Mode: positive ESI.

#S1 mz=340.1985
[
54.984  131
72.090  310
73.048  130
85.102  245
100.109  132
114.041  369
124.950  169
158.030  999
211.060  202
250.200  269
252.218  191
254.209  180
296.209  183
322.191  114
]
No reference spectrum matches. No confident formula. Precursor loses H2O to 322.191, CO2 to 296.209. RT = 16.1 min

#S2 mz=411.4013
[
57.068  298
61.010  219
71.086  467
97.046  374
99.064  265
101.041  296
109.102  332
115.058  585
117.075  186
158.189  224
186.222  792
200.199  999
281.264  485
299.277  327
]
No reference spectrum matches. No confident formula. RT = 16.7 min

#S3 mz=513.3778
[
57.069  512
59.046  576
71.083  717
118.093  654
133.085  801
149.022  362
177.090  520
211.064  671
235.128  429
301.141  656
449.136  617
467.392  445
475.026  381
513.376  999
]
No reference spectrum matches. No confident formula. RT = 15.8 min

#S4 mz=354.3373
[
60.079  19
129.088  27
142.124  21 "C8H16NO+"
165.090  20
194.117  14
228.195  57 "C13H26NO2+"
253.234  16
305.017  154
319.300  45 "C22H39O+"
322.908  15
323.083  14
336.325  254 "C22H42NO+"
337.315  16
354.338  999 "C22H44NO2+ precursor"
]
Best ion formula, uncertain: C22H44NO2+. (p = 0.60). RT = 16.0 min

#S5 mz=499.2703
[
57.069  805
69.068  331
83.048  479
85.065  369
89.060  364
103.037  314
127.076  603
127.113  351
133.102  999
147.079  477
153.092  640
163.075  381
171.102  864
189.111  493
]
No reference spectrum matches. No confident formula. RT = 16.0 min

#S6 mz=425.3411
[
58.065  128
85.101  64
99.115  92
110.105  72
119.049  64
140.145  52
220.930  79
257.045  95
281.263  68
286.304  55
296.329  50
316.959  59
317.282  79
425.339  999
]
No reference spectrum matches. No confident formula. RT = 16.7 min

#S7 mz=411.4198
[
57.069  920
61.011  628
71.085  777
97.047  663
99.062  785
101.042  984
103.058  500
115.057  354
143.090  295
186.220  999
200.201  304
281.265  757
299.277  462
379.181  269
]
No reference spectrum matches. No confident formula. RT = 16.8 min

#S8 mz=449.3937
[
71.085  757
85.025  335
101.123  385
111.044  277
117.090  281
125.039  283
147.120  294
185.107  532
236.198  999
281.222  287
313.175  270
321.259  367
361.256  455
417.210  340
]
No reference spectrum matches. No confident formula. RT = 16.8 min

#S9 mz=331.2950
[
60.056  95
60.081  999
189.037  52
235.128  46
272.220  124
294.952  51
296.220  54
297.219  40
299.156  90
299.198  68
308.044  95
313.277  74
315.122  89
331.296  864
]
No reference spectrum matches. No confident formula. Precursor loses C3H9N to 272.220. RT = 16.2 min

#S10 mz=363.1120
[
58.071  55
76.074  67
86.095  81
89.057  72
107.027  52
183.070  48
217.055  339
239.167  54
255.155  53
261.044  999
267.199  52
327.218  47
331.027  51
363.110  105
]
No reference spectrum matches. No confident formula. Precursor loses C6H10O4 to 217.055. RT = 15.8 min

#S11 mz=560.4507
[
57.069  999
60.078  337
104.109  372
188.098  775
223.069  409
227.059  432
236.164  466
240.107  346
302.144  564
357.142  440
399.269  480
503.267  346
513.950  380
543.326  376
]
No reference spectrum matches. No confident formula. RT = 15.8 min

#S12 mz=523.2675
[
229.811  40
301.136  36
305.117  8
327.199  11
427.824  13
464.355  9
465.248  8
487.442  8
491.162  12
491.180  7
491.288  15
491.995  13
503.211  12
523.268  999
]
Best ion formula, uncertain: C29H40NaO7+. Another ion of the same compound would help confirm this. RT = 15.7 min

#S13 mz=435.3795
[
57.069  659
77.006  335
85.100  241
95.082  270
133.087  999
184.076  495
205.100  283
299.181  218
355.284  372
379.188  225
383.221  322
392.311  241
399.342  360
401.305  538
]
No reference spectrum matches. No confident formula. RT = 16.6 min

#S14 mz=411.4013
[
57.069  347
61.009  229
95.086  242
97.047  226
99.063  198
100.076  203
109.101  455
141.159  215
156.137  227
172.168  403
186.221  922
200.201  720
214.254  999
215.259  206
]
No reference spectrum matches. No confident formula. RT = 16.2 min

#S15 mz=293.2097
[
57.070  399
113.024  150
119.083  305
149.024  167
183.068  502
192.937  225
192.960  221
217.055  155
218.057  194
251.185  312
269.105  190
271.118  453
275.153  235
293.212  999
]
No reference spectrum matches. No confident formula. RT = 15.7 min

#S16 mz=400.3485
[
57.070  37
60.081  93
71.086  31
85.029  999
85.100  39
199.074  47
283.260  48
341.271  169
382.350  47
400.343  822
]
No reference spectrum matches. No confident formula. RT = 16.1 min

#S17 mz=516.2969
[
57.070  999 "C4H9+"
83.049  147 "C5H7O+"
85.065  130 "C5H9O+"
87.081  135 "C5H11O+"
111.080  323 "C7H11O+"
127.073  140 "C7H11O2+"
127.113  204 "C8H15O+"
133.101  972 "C10H13+"
149.097  291 "C10H13O+"
153.091  233 "C9H13O2+"
171.102  290 "C9H15O3+"
189.112  161 "C9H17O4+"
371.279  352
372.282  652
]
Ion C29H42NO7+, likely [M+NH4]+ of C29H38O7; structure open. A better scan would help confirm this. (p = 0.80). RT = 16.2 min

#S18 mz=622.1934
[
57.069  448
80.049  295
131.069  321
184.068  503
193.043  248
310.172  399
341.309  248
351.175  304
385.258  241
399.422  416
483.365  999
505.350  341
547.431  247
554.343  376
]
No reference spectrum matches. No confident formula. RT = 16.2 min

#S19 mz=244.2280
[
57.071  101 "C4H9+"
58.073  66
62.061  999 "C2H8NO+"
71.086  64 "C5H11+"
83.083  52
85.101  72 "C6H13+"
109.101  90 "C8H13+"
121.102  85 "C9H13+"
128.895  39
168.072  62
200.965  51
208.167  47
226.218  76 "C14H28NO+"
227.199  127 "C14H27O2+"
]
Ion C14H30NO2+, likely [M+H]+ of C14H29NO2; structure open. A better scan would help confirm this. (p = 0.83). RT = 15.8 min.
Chance of each structure for C14H29NO2 [M+H]+: N-lauroylethanolamine, CCCCCCCCCCCC(=O)NCCO, p=27%; other, p=73%

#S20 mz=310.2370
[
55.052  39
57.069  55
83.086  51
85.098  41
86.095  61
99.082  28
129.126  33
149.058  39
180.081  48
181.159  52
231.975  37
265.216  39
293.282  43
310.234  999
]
Best ion formula, uncertain: C18H32NO3+. RT = 15.6 min

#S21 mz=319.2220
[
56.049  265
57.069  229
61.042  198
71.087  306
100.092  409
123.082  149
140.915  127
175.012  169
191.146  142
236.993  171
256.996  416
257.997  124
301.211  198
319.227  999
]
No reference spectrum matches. No confident formula. Precursor loses H2O to 301.211. RT = 16.3 min

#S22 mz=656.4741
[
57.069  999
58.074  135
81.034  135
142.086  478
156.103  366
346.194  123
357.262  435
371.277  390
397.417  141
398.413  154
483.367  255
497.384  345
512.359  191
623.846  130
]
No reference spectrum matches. No confident formula. RT = 16.7 min

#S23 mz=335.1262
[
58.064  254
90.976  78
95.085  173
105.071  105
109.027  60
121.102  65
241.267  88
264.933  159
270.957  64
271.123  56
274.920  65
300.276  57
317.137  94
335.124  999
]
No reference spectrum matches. No confident formula. RT = 15.6 min

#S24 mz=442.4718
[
58.065  104 "C3H8N+"
89.060  32
92.999  40
185.211  40
188.148  39
242.286  64 "C16H36N+"
243.232  32
393.011  40
397.417  999 "C25H53N2O+"
398.418  54
410.325  31
424.436  77
]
Best ion formula, uncertain: C27H60N3O+. Another ion of the same compound would help confirm this. (p = 0.57). RT = 16.3 min

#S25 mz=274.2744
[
57.068  147 "C4H9+"
85.103  46
88.073  40
95.086  25 "C7H11+"
97.102  40 "C7H13+"
102.088  57
106.087  55 "C4H12NO2+"
113.094  56 "C7H13O+"
123.114  40
134.947  38
225.187  41
244.970  24
256.261  116 "C16H34NO+"
274.274  999 "C16H36NO2+ precursor"
]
[M+H]+ of C16H35NO2; a weak lead is Lauryldiethanolamine, CCCCCCCCCCCCN(CCO)CCO or something close to it. (p = 0.58). RT = 16.0 min.
Chance of each structure: Lauryldiethanolamine, CCCCCCCCCCCCN(CCO)CCO as [M+H]+, p=58%; Palmitic acid, CCCCCCCCCCCCCCCC(=O)O as [M+NH4]+, p=12%; other, p=30%

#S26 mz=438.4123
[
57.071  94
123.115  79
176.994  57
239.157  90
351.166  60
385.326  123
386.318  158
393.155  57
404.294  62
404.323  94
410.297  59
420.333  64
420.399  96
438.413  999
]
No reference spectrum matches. No confident formula. Precursor loses H2O to 420.399. RT = 16.6 min

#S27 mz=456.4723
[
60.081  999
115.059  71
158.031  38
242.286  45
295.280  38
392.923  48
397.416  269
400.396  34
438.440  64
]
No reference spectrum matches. Candidate ion formulas, none certain: C29H62NO2+ 0.11. RT = 16.6 min

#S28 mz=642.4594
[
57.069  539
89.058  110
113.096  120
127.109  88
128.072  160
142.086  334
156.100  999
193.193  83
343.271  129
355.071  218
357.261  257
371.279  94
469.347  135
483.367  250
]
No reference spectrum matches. No confident formula. RT = 16.5 min

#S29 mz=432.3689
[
60.044  98 "C2H6NO+"
85.027  161 "C4H5O2+"
85.103  63
109.101  76 "C8H13+"
153.163  61 "C11H21+"
162.095  66
174.147  91 "C9H20NO2+"
270.316  755 "C18H40N+"
281.139  67
312.323  80 "C20H42NO+"
378.333  61 "C24H44NO2+"
396.348  69 "C24H46NO3+"
414.358  999 "C24H48NO4+"
432.370  134 "C24H50NO5+ precursor"
]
Best ion formula, uncertain: C24H50NO5+. (p = 0.83). RT = 16.5 min

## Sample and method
Organism or sample type: Mus musculus
MS platform: 6545 Q-TOF LC/MS
Study design: Bronchoalveolar lavage fluid from mice with or without induced acute respiratory distress syndrome (ARDS) was profiled by untargeted metabolomics. ARDS mice were treated with engineered extracellular vesicles carrying IL10 or IL4, compared with LPS-only and sham groups and healthy controls.
This injection: latitude and longitude as deposited: 40.00 N, 83.02 W; health: ARDS model; treatment: LPS ARDS plus IL4 engineered EVs; material: bronchoalveolar lavage fluid; extract: chloroform-methanol-water (1:3:1)
Study: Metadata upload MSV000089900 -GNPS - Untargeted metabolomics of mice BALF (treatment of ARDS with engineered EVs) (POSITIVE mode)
